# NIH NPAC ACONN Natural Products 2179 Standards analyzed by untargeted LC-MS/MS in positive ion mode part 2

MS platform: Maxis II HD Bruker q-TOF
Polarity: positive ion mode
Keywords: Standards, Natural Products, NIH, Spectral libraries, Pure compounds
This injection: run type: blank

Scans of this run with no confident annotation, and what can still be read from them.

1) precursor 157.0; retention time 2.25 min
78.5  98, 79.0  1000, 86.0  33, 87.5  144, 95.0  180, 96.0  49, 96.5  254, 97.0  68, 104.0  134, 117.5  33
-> Composition C4H13O2S2+; not identified further. This scan alone may not settle the call. Confidence 0.92.

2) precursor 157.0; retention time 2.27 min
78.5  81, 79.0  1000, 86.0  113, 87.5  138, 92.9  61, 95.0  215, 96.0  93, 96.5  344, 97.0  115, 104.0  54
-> Composition C4H13O2S2+; not identified further. This scan alone may not settle the call. Confidence 0.91.

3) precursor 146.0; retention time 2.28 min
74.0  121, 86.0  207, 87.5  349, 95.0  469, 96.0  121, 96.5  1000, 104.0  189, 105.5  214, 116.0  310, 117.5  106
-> Reads as inorganic or metal-containing ion. This scan alone may not settle the call. Confidence 0.66.

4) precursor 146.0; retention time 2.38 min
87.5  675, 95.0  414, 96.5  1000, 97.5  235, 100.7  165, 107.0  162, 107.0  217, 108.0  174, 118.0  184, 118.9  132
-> Reads as inorganic or metal-containing ion. This scan alone may not settle the call. Confidence 0.70.

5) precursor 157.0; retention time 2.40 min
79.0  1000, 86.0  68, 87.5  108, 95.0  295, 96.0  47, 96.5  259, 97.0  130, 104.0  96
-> Tentative composition C4H13O2S2+. This scan alone may not settle the call. Confidence 0.90.

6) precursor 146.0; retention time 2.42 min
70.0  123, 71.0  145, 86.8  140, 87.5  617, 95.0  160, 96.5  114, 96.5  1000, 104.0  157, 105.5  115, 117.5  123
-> Reads as inorganic or metal-containing ion. This scan alone may not settle the call. Confidence 0.64.

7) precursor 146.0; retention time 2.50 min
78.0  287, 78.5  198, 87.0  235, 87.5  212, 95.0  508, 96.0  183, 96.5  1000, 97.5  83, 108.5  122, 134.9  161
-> Reads as inorganic or metal-containing ion. This scan alone may not settle the call. Confidence 0.65.

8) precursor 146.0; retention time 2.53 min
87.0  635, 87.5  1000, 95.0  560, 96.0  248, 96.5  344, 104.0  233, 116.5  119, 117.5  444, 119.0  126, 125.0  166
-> Reads as inorganic or metal-containing ion. This scan alone may not settle the call. Confidence 0.66.

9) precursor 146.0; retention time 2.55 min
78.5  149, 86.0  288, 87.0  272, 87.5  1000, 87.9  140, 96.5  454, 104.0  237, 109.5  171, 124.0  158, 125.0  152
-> Reads as inorganic or metal-containing ion. This scan alone may not settle the call. Confidence 0.70.

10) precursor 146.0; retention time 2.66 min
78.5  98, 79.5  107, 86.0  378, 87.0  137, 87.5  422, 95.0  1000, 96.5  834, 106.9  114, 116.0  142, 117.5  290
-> Reads as inorganic or metal-containing ion. This scan alone may not settle the call. Confidence 0.63.

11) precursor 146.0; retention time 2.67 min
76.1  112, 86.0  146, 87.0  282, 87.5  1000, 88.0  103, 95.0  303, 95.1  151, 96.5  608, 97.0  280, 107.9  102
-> Reads as inorganic or metal-containing ion. This scan alone may not settle the call. Confidence 0.66.

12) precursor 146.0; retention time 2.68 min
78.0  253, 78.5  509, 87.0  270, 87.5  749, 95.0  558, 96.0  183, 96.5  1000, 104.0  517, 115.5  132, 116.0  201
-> Reads as inorganic or metal-containing ion. This scan alone may not settle the call. Confidence 0.66.

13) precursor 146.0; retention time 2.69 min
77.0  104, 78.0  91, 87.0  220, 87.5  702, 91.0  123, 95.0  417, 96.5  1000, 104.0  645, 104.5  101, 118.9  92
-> Reads as inorganic or metal-containing ion. This scan alone may not settle the call. Confidence 0.62.

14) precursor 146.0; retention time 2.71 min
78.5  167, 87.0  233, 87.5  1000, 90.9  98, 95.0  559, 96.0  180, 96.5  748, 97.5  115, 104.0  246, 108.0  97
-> Reads as inorganic or metal-containing ion. This scan alone may not settle the call. Confidence 0.63.

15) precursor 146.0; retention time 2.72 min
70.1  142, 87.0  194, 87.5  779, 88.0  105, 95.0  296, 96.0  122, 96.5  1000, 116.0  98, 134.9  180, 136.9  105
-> Reads as inorganic or metal-containing ion. This scan alone may not settle the call. Confidence 0.65.

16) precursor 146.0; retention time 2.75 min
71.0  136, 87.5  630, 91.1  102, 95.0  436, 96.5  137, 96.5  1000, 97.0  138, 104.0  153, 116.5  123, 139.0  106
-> Reads as inorganic or metal-containing ion. This scan alone may not settle the call. Confidence 0.73.

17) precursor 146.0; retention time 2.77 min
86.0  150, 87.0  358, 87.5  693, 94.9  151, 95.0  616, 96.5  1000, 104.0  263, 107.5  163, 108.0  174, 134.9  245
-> Reads as inorganic or metal-containing ion. This scan alone may not settle the call. Confidence 0.68.

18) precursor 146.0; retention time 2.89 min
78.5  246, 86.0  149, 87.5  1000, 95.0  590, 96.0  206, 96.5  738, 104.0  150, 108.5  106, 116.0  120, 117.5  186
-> Reads as inorganic or metal-containing ion. This scan alone may not settle the call. Confidence 0.65.

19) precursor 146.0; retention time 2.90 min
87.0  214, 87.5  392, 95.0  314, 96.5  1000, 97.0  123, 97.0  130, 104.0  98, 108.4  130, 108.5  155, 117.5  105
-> Reads as inorganic or metal-containing ion. This scan alone may not settle the call. Confidence 0.71.

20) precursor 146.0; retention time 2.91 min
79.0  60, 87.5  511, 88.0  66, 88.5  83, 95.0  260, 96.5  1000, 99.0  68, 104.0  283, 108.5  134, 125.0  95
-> Reads as inorganic or metal-containing ion. This scan alone may not settle the call. Confidence 0.71.

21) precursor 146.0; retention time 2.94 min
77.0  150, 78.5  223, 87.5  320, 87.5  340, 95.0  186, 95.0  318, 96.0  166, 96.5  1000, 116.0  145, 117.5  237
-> Reads as inorganic or metal-containing ion. This scan alone may not settle the call. Confidence 0.67.

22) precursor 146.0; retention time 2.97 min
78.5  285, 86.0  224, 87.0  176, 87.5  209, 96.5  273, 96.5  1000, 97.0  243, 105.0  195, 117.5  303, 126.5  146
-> Reads as inorganic or metal-containing ion. This scan alone may not settle the call. Confidence 0.70.

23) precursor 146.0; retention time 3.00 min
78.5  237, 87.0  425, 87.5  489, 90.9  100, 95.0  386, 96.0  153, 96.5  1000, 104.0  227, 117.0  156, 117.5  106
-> Reads as inorganic or metal-containing ion. This scan alone may not settle the call. Confidence 0.63.

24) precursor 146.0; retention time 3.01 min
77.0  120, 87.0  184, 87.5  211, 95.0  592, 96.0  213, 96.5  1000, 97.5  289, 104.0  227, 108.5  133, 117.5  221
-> Reads as inorganic or metal-containing ion. This scan alone may not settle the call. Confidence 0.67.

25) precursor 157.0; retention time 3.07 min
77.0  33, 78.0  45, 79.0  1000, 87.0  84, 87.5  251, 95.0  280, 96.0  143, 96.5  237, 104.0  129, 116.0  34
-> Composition C4H13O2S2+; not identified further. This scan alone may not settle the call.

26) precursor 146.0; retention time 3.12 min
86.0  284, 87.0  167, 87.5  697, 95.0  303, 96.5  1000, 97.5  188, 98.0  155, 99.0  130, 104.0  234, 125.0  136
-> Reads as inorganic or metal-containing ion. This scan alone may not settle the call. Confidence 0.64.

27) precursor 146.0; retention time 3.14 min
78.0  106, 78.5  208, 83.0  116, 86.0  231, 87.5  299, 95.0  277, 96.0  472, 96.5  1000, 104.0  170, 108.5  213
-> Reads as inorganic or metal-containing ion. This scan alone may not settle the call. Confidence 0.63.

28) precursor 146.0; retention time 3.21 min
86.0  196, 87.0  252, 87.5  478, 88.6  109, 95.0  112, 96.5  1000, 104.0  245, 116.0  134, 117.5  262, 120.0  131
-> Reads as inorganic or metal-containing ion. This scan alone may not settle the call. Confidence 0.65.

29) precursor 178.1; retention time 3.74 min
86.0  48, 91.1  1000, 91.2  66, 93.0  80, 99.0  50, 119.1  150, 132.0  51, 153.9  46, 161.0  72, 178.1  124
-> Composition C11H16NO+; not identified further. This scan alone may not settle the call. Confidence 0.93.

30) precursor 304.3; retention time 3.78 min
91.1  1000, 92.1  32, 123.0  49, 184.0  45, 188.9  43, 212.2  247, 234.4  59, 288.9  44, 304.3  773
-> Tentative composition C21H38N+. This scan alone may not settle the call. Confidence 0.90.
